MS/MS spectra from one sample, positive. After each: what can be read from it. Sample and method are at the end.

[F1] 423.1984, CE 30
61.0396 5
84.0810 29 C5H10N+
95.0855 6 C7H11+
97.0648 6 C6H9O+
123.0807 25 C8H11O+
129.1022 11 C6H13N2O+
141.0910 9 C8H13O2+
171.0840 15 C9H15OS+
171.1128 6 C8H15N2O2+
178.2267 4
189.1236 30 C8H17N2O3+
206.1541 13 C13H20NO+
235.0822 27 C10H19O2S2+
247.0623 8
247.0957 6
247.1307 31 C11H23N2S2+
254.1576 100 C14H24NOS+
276.0696 6
289.0744 2
311.1968 7 C16H27N2O4+
317.1898 15 C15H29N2O3S+
318.1564 7 C15H28NO2S2+
341.1898 8 C17H29N2O3S+ (loss of CH6O2S)
359.2002 43 C17H31N2O4S+ (loss of CH4OS)
423.1993 11 C18H35N2O5S2+ (precursor)
Assignment: C18H35N2O5S2+; most likely C18H34N2O5S2 as [M+H]+. No structure assigned. Class: Carboxylic acids and derivatives. A better scan would help confirm this.

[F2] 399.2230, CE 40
70.0651 3
73.0286 100 C3H5O2+
87.0440 3
89.0600 55 C4H9O2+
133.0862 8 C6H13O3+
159.0918 2
213.1235 2
223.0644 17
241.0750 28
259.0853 6
Assignment: C17H35O10+; most likely C17H34O10 as [M+H]+. No structure assigned.
Candidates for C17H34O10 [M+H]+, with the chance of each: O=COCCOCCOCCOCCOCCOCCOCCOCCO (in silico), p=0.17; O=C(O)CCOCCOCCOCCOCCOCCOCCOCCO, p=0.15; other, p=0.68

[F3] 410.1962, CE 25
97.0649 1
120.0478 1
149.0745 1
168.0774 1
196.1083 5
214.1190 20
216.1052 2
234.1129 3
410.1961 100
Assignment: Formula candidates: C16H32N3O7S+, score 0.14.

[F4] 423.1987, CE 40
81.0698 9 C6H9+
84.0810 100 C5H10N+
95.0856 16 C7H11+
97.0648 8 C6H9O+
114.0661 5
123.0806 39 C8H11O+
129.1024 29 C6H13N2O+
130.0863 8 C6H12NO2+
147.1125 6 C6H15N2O2+
171.0839 15 C9H15OS+
189.1234 27 C8H17N2O3+
206.1541 17 C13H20NO+
235.0819 5 C10H19O2S2+
247.0625 4
247.1305 8 C11H23N2S2+
254.1575 52 C14H24NOS+
276.0689 4
317.1891 5 C15H29N2O3S+
Assignment: C18H35N2O5S2+; most likely C18H34N2O5S2 as [M+H]+. No structure assigned. Class: Carboxylic acids and derivatives.

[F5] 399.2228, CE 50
70.0650 5
73.0286 100 C3H5O2+
87.0440 3
89.0599 32 C4H9O2+
130.0650 3
133.0859 2
159.0918 3
205.0533 2
223.0644 21
241.0750 23
259.0854 3
Assignment: Ion formula probably C17H35O10+. This ion alone may not settle the call.

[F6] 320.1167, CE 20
114.0660 5
119.0853 4 C9H11+
126.0221 6 C2H8NO3S+
135.0806 6 C9H11O+
140.0163 6 C6H6NOS+
144.0445 7 C9H6NO+
188.0013 13 C6H6NO4S+
198.0088 5
210.0204 5
221.1173 7 C13H17O3+ (loss of H5NO3S)
235.0157 10
235.9994 7
236.0235 6 C7H10NO6S+ (loss of C6H12)
238.0526 13
238.0900 100 C12H16NO2S+ (loss of CH6O4)
239.0740 13 C12H15O3S+ (loss of CH7NO3)
249.1125 6
254.0100 5
256.1005 29 C12H18NO3S+ (loss of CH2O2 + H2O)
257.0846 28 C12H17O4S+ (loss of CH5NO2)
260.0345 8
260.9960 6
266.0843 7 C13H16NO3S+ (loss of 3 H2O)
267.0692 25 C13H15O4S+ (loss of 2 H2O + NH3)
267.1232 11
274.1109 26 C12H20NO4S+ (loss of CH2O2)
278.0454 19
279.0052 9
279.0795 18
284.0955 54 C13H18NO4S+ (loss of 2 H2O)
285.0795 10 C13H17O5S+ (loss of H2O + NH3)
285.1335 5
297.0155 9
297.0660 5
297.0890 16
320.1171 54 C13H22NO6S+ (precursor)
Assignment: Ion formula probably C13H22NO6S+.

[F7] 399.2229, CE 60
56.9649 7
70.0652 7
73.0286 100 C3H5O2+
84.9597 3
85.0285 3
89.0599 14 C4H9O2+
130.0652 2
159.0917 3
170.0598 2
199.0641 2
223.0642 13
241.0747 12
Assignment: Ion formula probably C17H35O10+. This ion alone may not settle the call.

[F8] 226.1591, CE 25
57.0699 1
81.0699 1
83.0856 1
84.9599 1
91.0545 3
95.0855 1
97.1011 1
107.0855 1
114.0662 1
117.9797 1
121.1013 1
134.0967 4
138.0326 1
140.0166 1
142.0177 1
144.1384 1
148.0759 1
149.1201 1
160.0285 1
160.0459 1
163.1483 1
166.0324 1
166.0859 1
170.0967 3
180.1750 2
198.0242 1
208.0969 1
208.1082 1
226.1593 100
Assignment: Ion formula probably C16H20N+.

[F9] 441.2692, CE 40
56.9650 12
59.0493 2
73.0648 5 C4H9O+
81.0700 6 C6H9+
87.0443 39 C4H7O2+
89.0600 100 C4H9O2+
107.0856 2
122.0272 11
131.0703 2
133.0863 11 C6H13O3+
151.0755 3
160.1205 3
198.0550 2
204.1105 2
237.1634 4
238.1675 10
255.1742 8
256.1778 25
284.1731 7
349.1111 4
352.1667 3
355.1224 5
367.1221 13
385.1327 34
403.1434 13
Assignment: C20H41O10+; most likely C10H20O5 as [2M+H]+. No structure assigned. This ion alone may not settle the call.

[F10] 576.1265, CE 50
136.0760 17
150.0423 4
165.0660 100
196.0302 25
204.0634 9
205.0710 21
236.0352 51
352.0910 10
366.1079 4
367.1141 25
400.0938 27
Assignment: Precursor loses C6H8O6 to 400.0938. Fragments with one fitting formula: 136.0760 C8H10NO+. Often a marker: 136.0760 (tyrosine immonium); isomers are possible. Formula candidates: C29H26N3O6S2+, score 0.19.

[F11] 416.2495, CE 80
56.9649 5
73.0286 100 C3H5O2+
89.0598 6 C4H9O2+
91.0542 3
Assignment: C17H38NO10+; most likely C17H34O10 as [M+NH4]+. No structure assigned. Class: Carboxylic acids and derivatives.
Candidates for C17H34O10 [M+NH4]+, with the chance of each: O=COCCOCCOCCOCCOCCOCCOCCOCCO (in silico), p=0.15; O=C(O)CCOCCOCCOCCOCCOCCOCCOCCO, p=0.08; other, p=0.77

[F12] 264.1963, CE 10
58.0654 43 C3H8N+
59.0818 2
115.0091 2
123.1007 1
126.9388 2
150.0915 3 C9H12NO+
151.0126 1
164.1721 2
240.9102 5
241.0383 7
241.0516 2
241.0748 7
246.1116 2
246.1851 2 C16H24NO+ (loss of H2O)
254.9571 2
258.8821 4
258.9205 2
259.0496 4
259.0858 13
259.1227 2
259.8810 5
264.1962 100 C16H26NO2+ (precursor)
Assignment: Tentatively Tramadol, COc1cccc(C2(O)CCCCC2CN(C)C)c1 or a related isomer (C16H25NO2, [M+H]+).
Candidates for C16H25NO2 [M+H]+, with the chance of each: Tramadol, COc1cccc(C2(O)CCCCC2CN(C)C)c1, p=0.43; Desvenlafaxine, CN(C)CC(c1ccc(O)cc1)C1(O)CCCCC1, p=0.15; CC1CCCC(CN(C)C)C1(O)c1cccc(O)c1, p=0.05; CC1CCC(CN(C)C)C(O)(c2cccc(O)c2)C1, p=0.03; other, p=0.34

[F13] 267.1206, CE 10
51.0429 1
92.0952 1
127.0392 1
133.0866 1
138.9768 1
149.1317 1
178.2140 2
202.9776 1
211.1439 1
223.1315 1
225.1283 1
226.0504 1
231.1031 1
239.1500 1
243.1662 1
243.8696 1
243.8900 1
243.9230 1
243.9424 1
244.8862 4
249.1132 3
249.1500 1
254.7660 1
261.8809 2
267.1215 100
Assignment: Ion formula probably C12H20NaO5+. A better scan would help confirm this.

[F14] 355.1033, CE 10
133.0863 2
179.0708 100 C10H11O3+
179.1071 4 C11H15O2+
197.1174 2
223.0410 4
251.0364 4
308.9005 3
313.9069 4
327.2021 3
331.9167 18
332.0478 2
332.9168 2
355.1060 8 C16H19O9+ (precursor)
Assignment: C16H19O9+; most likely C16H18O9 as [M+H]+. No structure assigned.

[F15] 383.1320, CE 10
86.8979 3
98.9655 3
122.9165 2
171.1014 5 C9H15O3+
172.1047 5
189.1120 4 C9H17O4+
190.1153 7
201.8183 3
207.0646 4 C11H11O4+
207.0992 37 C10H16NaO3+
207.1381 10 C13H19O2+
342.0094 6
359.8240 7
359.9099 5
359.9698 4
360.8260 7
383.1304 100 C16H24NaO9+ (precursor)
Assignment: Ion formula probably C16H24NaO9+.

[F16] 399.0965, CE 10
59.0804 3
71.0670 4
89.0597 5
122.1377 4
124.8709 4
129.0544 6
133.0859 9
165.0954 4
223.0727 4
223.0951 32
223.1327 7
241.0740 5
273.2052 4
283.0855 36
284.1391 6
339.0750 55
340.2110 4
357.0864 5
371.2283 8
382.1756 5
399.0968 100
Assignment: Precursor loses C2H4O2 to 339.0750. Fragments with one fitting formula: 133.0859 C6H13O3+, 129.0544 C6H9O3+, 89.0597 C4H9O2+. Often a marker: 133.0859 (polyethylene glycol unit); isomers are possible.

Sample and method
Species named by the depositors: Homo sapiens
Data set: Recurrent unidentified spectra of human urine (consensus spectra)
